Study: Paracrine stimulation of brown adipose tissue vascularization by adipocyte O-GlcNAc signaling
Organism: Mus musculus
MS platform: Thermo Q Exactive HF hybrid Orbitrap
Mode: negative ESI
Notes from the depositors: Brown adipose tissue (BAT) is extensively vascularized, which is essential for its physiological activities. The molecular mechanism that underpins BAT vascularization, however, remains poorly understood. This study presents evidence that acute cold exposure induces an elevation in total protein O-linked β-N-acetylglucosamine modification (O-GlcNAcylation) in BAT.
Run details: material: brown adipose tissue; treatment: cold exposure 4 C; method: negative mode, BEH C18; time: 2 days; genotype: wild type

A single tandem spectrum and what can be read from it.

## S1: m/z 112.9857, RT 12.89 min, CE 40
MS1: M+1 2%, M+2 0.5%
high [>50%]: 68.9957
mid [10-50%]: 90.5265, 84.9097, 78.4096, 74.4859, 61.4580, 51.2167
The ion is C2F3O2-. This scan alone may not settle the call. Much of the strong signal is not assigned to this ion.
